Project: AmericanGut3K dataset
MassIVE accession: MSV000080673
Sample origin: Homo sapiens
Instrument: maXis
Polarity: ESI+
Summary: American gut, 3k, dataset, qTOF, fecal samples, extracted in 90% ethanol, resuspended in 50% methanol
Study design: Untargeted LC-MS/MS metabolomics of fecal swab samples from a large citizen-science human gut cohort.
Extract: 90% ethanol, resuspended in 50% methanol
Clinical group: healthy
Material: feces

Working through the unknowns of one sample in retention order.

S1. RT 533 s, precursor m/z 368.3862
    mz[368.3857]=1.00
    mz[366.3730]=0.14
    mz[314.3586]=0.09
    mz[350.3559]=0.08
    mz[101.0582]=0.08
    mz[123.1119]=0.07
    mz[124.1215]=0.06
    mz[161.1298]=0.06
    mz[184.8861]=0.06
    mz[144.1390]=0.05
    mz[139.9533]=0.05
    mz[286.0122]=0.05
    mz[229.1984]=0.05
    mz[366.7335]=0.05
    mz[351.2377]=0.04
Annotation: Best ion formula, uncertain: C24H50NO+. A better scan would help confirm this.

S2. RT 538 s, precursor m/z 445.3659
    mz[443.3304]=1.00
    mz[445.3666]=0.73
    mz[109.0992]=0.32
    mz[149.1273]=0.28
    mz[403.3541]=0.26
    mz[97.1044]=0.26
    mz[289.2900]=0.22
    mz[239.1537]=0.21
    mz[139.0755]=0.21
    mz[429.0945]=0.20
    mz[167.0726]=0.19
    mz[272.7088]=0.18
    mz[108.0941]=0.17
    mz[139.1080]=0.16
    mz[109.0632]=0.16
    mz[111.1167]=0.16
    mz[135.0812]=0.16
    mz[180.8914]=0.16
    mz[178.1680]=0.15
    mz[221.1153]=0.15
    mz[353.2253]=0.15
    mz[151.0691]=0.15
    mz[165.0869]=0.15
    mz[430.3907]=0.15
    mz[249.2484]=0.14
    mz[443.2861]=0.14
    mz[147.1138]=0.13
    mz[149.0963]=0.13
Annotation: Best ion formula, uncertain: C29H49O3+. A better scan would help confirm this.

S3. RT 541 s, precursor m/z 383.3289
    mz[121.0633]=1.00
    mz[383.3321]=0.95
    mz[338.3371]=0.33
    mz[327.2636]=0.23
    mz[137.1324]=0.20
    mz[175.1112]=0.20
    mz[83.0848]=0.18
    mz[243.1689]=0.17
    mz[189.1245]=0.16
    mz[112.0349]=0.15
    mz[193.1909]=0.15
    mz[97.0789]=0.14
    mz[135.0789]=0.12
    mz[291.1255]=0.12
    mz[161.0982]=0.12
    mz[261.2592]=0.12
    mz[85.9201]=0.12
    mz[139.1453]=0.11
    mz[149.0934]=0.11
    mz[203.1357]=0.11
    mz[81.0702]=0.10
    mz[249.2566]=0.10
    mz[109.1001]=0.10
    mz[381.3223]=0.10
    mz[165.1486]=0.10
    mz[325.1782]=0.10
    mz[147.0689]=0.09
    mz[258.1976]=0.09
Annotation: Best ion formula, uncertain: C27H43O+. A better scan would help confirm this. Some main peaks are unassigned, so the spectrum may be mixed.

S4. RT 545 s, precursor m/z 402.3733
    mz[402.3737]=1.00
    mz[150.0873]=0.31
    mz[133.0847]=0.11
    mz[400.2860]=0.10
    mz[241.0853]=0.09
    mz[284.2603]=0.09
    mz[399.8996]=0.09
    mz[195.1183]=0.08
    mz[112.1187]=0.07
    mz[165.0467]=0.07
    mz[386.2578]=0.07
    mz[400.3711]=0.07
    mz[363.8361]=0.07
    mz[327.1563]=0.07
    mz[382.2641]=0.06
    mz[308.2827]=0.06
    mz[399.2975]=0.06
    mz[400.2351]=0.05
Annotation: Best ion formula, uncertain: C27H48NO+. A better scan would help confirm this.

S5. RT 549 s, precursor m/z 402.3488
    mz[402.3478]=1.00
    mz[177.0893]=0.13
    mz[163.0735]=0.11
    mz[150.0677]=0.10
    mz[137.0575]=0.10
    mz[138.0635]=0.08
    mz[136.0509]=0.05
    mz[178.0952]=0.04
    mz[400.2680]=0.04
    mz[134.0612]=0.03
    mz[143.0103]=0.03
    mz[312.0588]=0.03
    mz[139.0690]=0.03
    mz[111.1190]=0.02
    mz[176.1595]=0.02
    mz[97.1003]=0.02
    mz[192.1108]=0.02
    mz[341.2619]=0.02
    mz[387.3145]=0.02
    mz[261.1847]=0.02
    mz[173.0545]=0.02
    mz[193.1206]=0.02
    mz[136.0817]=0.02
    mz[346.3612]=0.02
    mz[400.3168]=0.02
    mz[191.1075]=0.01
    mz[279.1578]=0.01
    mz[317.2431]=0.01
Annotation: Small ions: 173.0545 C6H9N2O4+, 97.1003 C7H13+.

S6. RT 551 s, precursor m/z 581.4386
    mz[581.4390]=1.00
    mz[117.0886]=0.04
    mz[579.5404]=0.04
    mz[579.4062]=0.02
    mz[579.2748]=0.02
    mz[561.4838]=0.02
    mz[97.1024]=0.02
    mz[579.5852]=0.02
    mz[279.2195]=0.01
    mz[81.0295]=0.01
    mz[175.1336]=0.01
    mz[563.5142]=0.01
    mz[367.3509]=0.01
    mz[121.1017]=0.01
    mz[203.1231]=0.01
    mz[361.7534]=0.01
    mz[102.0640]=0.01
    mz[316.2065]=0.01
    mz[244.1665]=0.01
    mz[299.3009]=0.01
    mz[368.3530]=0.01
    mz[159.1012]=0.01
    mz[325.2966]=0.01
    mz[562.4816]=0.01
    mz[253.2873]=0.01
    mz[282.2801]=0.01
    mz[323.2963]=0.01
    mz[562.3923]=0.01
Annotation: Best ion formula, uncertain: C32H62NaO7+. A better scan would help confirm this.

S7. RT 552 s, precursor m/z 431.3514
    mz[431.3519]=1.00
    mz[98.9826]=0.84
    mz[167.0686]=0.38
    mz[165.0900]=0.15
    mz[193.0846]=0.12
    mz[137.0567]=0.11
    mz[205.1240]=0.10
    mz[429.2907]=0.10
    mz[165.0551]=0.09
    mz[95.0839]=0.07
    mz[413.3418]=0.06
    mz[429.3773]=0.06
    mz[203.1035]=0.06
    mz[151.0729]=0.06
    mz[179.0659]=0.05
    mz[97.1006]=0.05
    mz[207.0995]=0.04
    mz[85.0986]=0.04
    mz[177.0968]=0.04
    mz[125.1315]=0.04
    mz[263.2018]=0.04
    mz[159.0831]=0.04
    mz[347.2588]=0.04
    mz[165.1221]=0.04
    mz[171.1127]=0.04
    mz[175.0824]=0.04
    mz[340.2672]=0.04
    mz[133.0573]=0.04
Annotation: The ion is C28H47O3+. A better scan would help confirm this.

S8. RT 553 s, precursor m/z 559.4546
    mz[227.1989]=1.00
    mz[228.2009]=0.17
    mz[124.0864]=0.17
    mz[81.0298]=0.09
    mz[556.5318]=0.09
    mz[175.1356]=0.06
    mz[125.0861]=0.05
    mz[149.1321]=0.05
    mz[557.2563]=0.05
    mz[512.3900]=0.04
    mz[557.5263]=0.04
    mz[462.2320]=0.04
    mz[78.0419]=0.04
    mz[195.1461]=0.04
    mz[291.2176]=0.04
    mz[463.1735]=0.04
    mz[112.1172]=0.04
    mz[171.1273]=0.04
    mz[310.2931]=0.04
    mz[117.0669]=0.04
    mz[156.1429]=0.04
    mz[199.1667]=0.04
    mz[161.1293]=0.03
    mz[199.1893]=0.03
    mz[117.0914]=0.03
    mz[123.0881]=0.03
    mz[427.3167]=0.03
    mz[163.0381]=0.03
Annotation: Best ion formula, uncertain: C32H63O7+. Estimated probability 0.59.
Peak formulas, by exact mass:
- m/z 291.2176 C15H31O5+
- m/z 227.1989 C14H27O2+
- m/z 149.1321 C11H17+

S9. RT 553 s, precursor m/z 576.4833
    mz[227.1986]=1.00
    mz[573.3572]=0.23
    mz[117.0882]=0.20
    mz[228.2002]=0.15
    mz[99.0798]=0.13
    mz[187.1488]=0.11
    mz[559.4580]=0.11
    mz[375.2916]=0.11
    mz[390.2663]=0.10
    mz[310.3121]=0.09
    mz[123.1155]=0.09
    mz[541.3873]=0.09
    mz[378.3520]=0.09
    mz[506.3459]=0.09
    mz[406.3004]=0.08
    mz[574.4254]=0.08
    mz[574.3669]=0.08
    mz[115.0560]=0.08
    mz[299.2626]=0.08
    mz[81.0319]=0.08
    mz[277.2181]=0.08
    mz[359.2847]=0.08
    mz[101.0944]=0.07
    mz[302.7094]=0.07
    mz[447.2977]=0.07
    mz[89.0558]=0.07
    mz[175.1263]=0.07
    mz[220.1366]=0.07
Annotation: Best ion formula, uncertain: C32H66NO7+. Estimated probability 0.82.
Peak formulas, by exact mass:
- m/z 559.4580 C32H63O7+ (NH3 lost)
- m/z 227.1986 C14H27O2+
- m/z 187.1488 C14H19+
- m/z 99.0798 C6H11O+

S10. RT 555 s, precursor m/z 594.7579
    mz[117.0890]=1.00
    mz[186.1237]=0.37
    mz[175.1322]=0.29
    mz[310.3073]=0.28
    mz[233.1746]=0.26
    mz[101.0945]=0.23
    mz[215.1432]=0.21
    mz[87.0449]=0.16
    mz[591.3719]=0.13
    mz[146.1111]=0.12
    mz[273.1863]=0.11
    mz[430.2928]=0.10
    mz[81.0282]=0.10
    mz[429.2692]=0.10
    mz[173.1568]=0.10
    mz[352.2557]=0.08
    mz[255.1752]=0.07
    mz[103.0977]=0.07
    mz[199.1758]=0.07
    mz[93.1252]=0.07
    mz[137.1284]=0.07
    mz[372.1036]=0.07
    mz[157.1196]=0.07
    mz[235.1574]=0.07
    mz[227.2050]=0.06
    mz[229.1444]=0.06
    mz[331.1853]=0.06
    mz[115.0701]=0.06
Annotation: Small ions: 103.0977 C3H11N4+.

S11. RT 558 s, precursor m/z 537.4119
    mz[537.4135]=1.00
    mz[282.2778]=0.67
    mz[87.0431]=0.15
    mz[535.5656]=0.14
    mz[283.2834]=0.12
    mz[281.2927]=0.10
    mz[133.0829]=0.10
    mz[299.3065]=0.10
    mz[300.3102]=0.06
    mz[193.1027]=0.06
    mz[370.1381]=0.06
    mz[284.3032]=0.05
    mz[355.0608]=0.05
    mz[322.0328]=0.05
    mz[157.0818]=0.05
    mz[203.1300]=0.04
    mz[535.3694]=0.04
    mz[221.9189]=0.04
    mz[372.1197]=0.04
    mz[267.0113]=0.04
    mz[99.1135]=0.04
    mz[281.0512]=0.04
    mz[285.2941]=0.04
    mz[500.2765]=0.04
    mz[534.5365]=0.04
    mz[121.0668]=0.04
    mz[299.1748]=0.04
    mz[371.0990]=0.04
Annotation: Best ion formula, uncertain: C30H58NaO6+. This ion alone may not settle the call.

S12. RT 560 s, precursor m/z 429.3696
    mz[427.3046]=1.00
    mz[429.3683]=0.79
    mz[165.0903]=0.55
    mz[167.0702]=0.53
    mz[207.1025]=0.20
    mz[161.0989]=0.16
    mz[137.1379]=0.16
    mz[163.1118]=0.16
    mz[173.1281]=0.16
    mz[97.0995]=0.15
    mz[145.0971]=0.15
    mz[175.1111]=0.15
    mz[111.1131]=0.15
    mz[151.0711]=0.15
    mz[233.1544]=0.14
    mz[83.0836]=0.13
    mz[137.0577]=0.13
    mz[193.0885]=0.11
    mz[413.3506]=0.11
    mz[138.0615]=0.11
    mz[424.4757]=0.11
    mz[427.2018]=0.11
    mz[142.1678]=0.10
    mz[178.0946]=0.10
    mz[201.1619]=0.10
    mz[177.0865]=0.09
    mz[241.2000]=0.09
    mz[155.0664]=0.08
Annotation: Small ions: 163.1118 C11H15O+.

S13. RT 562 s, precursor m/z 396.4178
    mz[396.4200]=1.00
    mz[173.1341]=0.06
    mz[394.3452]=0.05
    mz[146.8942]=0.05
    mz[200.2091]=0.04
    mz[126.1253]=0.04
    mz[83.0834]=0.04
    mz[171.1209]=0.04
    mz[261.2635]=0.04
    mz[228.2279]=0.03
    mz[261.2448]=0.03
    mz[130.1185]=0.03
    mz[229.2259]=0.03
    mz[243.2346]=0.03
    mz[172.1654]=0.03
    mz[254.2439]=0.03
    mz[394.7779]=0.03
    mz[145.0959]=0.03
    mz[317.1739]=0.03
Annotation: Best ion formula, uncertain: C26H54NO+. A better scan would help confirm this.

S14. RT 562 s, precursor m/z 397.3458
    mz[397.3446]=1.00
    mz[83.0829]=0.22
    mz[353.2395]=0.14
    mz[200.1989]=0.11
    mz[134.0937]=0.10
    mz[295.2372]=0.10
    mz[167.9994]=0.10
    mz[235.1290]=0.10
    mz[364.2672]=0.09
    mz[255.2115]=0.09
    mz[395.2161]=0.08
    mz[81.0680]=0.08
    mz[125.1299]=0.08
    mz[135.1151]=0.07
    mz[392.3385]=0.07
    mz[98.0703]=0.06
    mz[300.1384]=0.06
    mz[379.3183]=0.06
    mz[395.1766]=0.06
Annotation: The ion is C28H45O+. A better scan would help confirm this.

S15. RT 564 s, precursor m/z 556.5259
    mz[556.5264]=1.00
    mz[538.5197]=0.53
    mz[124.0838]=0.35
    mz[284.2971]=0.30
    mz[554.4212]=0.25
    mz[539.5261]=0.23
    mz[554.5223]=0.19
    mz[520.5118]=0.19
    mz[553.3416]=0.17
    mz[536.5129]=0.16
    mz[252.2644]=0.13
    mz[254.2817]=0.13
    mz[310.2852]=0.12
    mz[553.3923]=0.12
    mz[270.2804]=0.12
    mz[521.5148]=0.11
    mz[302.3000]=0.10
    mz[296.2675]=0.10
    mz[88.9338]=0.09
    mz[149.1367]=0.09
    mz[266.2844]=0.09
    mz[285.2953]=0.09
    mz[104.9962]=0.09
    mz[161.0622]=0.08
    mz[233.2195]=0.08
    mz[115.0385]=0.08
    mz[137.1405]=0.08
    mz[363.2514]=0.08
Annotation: The ion is C34H70NO4+. A better scan would help confirm this.

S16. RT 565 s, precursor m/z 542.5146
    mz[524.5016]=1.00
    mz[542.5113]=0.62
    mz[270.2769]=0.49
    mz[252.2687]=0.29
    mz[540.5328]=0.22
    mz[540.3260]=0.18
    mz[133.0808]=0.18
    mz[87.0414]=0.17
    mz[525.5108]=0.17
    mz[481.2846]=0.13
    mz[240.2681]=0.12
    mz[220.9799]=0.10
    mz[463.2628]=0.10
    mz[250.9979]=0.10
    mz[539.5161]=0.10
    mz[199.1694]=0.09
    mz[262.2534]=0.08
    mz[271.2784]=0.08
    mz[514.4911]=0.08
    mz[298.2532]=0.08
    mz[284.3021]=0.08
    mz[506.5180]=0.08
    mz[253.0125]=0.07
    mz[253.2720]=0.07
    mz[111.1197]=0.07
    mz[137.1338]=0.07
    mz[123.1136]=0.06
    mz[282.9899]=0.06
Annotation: Likely formula C33H67NO4 ([M+H]+, ion C33H68NO4+). Estimated probability 0.82.
Peak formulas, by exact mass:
- m/z 542.5113 precursor
- m/z 524.5016 C33H66NO3+ (H2O lost)
- m/z 270.2769 C17H36NO+
- m/z 262.2534 C18H32N+
- m/z 252.2687 C17H34N+
- m/z 240.2681 C16H34N+
- m/z 199.1694 C12H23O2+

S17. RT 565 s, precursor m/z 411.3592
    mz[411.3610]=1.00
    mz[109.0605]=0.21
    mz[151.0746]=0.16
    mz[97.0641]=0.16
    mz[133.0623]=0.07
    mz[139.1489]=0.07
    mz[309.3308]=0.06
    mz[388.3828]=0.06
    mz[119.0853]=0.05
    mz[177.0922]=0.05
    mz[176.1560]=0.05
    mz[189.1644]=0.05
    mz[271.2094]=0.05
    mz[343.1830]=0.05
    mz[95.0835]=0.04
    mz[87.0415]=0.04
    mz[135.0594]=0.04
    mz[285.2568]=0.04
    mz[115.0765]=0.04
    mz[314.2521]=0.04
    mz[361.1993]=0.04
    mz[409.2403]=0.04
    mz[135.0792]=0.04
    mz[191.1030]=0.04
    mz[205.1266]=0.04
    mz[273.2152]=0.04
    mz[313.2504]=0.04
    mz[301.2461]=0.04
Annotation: Best ion formula, uncertain: C29H47O+. A better scan would help confirm this.

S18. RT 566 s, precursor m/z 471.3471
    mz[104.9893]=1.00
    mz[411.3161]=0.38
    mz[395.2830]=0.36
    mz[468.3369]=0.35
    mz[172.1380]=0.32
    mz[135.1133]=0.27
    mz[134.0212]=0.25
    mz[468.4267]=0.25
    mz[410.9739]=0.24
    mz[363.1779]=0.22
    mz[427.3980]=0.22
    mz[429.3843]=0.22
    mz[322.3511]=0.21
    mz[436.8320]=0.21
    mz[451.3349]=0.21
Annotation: Best ion formula, uncertain: C30H47O4+. A better scan would help confirm this.

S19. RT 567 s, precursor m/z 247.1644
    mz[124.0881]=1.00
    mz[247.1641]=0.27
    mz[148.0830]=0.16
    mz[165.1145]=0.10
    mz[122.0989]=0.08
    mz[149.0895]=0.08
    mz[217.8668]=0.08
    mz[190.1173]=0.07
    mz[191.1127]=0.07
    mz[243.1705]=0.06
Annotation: Best ion formula, uncertain: C11H23N2O4+. A better scan would help confirm this. Estimated probability 0.76.
